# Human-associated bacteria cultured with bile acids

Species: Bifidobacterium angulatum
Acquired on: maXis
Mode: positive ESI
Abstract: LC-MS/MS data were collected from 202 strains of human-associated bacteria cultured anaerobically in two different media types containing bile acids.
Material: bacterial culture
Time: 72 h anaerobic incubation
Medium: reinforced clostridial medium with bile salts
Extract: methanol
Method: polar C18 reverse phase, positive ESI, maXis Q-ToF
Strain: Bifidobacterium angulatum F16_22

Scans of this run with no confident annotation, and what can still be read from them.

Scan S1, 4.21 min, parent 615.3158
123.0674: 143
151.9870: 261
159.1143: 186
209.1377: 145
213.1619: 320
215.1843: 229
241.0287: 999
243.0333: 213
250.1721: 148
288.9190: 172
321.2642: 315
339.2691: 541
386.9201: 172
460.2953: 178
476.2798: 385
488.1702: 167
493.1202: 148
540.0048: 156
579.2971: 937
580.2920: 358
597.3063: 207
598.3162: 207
Tentative composition C30H51N2O7S2+. This scan alone may not settle the call.

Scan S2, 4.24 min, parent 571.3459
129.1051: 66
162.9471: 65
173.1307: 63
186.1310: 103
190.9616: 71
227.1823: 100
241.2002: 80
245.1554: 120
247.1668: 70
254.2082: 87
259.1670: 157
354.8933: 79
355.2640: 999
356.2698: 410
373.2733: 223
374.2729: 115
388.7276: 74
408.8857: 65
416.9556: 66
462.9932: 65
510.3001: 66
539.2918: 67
Likely formula C30H50O10 ([M+H]+, ion C30H51O10+). Some main peaks are unassigned, so the spectrum may be mixed.

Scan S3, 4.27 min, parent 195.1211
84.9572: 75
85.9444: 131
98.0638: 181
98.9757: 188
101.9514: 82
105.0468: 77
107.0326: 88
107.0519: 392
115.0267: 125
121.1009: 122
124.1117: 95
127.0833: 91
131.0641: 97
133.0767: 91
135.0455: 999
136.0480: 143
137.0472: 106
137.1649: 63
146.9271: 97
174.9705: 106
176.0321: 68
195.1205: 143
Composition C11H16NO2+; not identified further. The selected precursor is its M+1 isotope peak.

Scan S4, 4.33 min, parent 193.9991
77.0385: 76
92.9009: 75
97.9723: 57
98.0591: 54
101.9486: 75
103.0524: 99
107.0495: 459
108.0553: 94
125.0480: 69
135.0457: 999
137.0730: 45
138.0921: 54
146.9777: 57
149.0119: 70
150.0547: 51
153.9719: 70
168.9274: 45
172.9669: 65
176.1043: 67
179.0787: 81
Low-mass fragments fit 77.0385 C6H5+. No formula scored well. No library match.

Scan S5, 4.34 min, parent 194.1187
76.9302: 53
81.9604: 61
90.9500: 107
98.0578: 101
98.9865: 68
99.0056: 71
106.9788: 90
107.0317: 74
107.0489: 562 [C7H7O+]
119.0866: 68
122.0829: 69
131.0018: 66
132.9293: 64
134.0118: 63
134.9240: 50
135.0437: 999 [C8H7O2+]
136.0504: 104
139.1274: 61
141.9759: 75
149.1061: 72
153.0655: 80
179.9654: 63
Composition C11H16NO2+; not identified further. This scan alone may not settle the call. Estimated probability 0.95.
Structure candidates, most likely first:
- (4-carboxyphenyl)methyl-trimethylazanium, C[N+](C)(C)Cc1ccc(C(=O)O)cc1 as [M]+, p=11%
- 2-phenyl-2-(trimethylazaniumyl)acetate, C[N+](C)(C)C(C(=O)[O-])c1ccccc1 as [M+H]+, p=3%
- C[N+](C)(C)CC(=O)c1ccc(O)cc1 as [M]+ (in silico), p=3%
- something else, p=83%

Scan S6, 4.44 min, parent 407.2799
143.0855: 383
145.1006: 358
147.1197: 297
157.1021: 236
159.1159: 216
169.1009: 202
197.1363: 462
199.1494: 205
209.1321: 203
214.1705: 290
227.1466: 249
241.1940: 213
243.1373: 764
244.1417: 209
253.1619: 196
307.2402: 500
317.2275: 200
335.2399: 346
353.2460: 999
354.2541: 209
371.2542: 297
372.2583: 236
Likely formula C24H38O5 ([M+H]+, ion C24H39O5+).

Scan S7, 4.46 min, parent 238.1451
79.0590: 99
83.0615: 83
84.9604: 121
101.9493: 67
105.0362: 85
109.0640: 83 [C7H9O+]
119.0850: 113 [C9H11+]
131.0068: 145
135.0076: 89
136.1139: 72
136.9171: 72
150.1311: 52
153.0105: 81
158.9292: 149
177.9063: 54
178.1228: 999 [C11H16NO+]
179.1254: 81
201.9214: 77
207.0609: 64
223.0945: 54
236.1638: 97
238.1441: 232 [C13H20NO3+ (precursor)]
Likely formula C13H19NO3 ([M+H]+, ion C13H20NO3+). This scan alone may not settle the call. Estimated probability 0.81.

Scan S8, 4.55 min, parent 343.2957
110.0714: 75
144.1129: 81
164.0790: 88
166.2044: 66
166.9396: 109
179.1348: 55
186.1366: 64
194.0878: 52
195.0730: 61
202.1969: 48
209.9373: 64
240.2310: 999 [C15H30NO+]
243.1562: 75
245.1869: 88 [C12H25N2O3+]
258.0556: 63
264.9066: 68
272.9300: 103
285.1913: 72
300.0174: 77
303.1158: 81
319.1759: 55
332.9255: 83
Tentative composition C19H39N2O3+. Likely class: Carboxylic acids and derivatives. Estimated probability 0.88.

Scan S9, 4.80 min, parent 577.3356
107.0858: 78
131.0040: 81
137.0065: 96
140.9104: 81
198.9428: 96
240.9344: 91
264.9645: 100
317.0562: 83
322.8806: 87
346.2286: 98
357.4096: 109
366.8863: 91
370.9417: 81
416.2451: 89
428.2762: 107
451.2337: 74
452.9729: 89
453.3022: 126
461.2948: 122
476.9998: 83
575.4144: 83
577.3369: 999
Tentative composition C30H50NaO9+. Another ion of the same compound would help confirm this.

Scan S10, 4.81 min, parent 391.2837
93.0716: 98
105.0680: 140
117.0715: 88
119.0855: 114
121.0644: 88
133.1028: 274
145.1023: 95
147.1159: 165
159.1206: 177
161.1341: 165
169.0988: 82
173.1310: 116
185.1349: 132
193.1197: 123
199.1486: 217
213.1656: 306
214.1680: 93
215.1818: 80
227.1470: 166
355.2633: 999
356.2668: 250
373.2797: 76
Composition C24H39O4+; not identified further. This scan alone may not settle the call.

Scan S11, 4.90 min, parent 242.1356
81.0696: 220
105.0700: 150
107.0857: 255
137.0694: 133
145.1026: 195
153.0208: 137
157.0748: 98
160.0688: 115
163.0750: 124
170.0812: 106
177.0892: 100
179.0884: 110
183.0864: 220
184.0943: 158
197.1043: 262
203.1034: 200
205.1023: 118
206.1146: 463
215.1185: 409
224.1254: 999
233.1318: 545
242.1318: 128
Losses from the precursor: H2O to 224.1254, 2 H2O to 206.1146. No formula scored well. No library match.

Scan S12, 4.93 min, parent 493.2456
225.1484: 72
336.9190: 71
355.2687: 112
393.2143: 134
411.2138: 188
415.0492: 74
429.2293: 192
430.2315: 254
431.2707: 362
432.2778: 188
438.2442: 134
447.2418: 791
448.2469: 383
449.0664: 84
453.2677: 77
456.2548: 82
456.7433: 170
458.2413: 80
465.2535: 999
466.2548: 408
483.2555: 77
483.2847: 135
Tentative composition C27H33N4O5+. This scan alone may not settle the call.

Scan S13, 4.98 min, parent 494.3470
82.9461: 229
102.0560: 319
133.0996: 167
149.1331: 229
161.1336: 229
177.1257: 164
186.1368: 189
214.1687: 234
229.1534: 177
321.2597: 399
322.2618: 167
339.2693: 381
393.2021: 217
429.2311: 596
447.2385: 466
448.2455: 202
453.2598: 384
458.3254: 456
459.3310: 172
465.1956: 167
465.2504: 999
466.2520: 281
Tentative composition C28H48NO6+. Some main peaks are unassigned, so the spectrum may be mixed.

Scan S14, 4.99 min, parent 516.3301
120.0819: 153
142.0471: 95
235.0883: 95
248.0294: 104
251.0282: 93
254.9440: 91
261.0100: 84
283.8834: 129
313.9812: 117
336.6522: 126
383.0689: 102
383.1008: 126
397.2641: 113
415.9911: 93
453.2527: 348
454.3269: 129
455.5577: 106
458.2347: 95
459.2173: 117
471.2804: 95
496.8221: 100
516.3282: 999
Tentative composition C28H47NNaO6+. This scan alone may not settle the call.

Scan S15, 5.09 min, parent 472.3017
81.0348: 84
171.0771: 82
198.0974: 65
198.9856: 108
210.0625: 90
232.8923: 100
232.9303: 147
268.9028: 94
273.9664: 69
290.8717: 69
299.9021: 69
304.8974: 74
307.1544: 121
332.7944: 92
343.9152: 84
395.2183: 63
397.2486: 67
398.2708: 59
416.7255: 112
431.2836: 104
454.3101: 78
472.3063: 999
Tentative composition C26H43NNaO5+. This scan alone may not settle the call.
